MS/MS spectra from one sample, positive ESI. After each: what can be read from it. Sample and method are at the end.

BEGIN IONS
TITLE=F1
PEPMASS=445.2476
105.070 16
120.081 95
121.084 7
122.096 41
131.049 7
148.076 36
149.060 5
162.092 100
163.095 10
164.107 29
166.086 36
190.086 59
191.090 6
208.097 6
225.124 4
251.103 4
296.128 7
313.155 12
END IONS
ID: Likely formula C23H32N4O5 ([M+H]+, ion C23H33N4O5+). Retention 224 s.
Chance of each structure for C23H32N4O5 [M+H]+: Radiosumin B, CNC1C=CC(=CC(NC(C)=O)C(=O)NC(C=C2C=CC(NC(C)=O)CC2)C(=O)O)CC1: 0.29; something else: 0.71
Assigned peaks: 105.070 = C8H9+; 120.081 = C8H10N+; 122.096 = C8H12N+; 131.049 = C9H7O+; 148.076 = C9H10NO+; 149.060 = C9H9O2+; 162.092 = C10H12NO+; 164.107 = C10H14NO+; 166.086 = C9H12NO2+; 190.086 = C11H12NO2+; 208.097 = C11H14NO3+; 225.124 = C11H17N2O3+; 251.103 = C12H15N2O4+; 296.128 = C18H18NO3+; 313.155 = C18H21N2O3+

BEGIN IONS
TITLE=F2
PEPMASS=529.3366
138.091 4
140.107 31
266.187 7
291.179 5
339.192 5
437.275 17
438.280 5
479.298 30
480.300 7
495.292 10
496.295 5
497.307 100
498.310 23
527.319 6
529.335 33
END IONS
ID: Losses from the precursor: CH4O to 497.307. By mass alone: 140.107 C8H14NO+. Retention 366 s.

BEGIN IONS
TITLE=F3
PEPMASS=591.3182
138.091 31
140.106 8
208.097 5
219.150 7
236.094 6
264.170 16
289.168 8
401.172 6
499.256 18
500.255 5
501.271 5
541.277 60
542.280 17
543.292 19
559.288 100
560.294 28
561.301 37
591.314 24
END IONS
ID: Losses from the precursor: CH2O to 561.301, CH4O to 559.288. By mass alone: 138.091 C8H12NO+. Retention 315 s.

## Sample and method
Source given for the study: freshwater phytoplankton environmental sample
Acquired on: impact
Study design: Phytoplankton and cyanopeptide profiles were studied in three hypertrophic fishponds sampled monthly from April to September. Plankton-net biomass extracts were analysed by LC-MS/MS and GNPS molecular networking.
Sample: setting: eutrophic fishpond; method: C18 reversed-phase, ESI positive, Bruker Impact HD QTOF; material: plankton net biomass from pond surface water; extract: 75% methanol in water
Title: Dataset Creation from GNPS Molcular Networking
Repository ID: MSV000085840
